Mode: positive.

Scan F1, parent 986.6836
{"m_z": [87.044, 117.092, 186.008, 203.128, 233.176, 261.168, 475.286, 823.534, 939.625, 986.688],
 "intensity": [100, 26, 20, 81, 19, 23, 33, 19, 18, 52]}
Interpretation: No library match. No formula scored well. Low-mass fragments fit 117.092 C6H13O2+, 87.044 C4H7O2+. Observed at 9.6 min.

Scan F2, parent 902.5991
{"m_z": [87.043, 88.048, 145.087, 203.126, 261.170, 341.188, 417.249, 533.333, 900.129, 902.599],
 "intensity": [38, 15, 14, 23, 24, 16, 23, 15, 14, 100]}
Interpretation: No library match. No formula scored well. Low-mass fragments fit 145.087 C7H13O3+, 87.043 C4H7O2+. Observed at 9.2 min.

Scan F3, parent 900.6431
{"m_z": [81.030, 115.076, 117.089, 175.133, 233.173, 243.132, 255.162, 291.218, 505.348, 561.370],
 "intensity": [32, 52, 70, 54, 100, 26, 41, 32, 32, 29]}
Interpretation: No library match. No formula scored well. Low-mass fragments fit 115.076 C6H11O2+. Observed at 9.0 min.

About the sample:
Sample origin: Homo sapiens
Mass spectrometer: maXis
Material: axilla skin swab
Extract: methanol 100%
Clinical group: transplant recipients, chronic illness
Side: Right
Treatment: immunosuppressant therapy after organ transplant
Time: lab visit
Method: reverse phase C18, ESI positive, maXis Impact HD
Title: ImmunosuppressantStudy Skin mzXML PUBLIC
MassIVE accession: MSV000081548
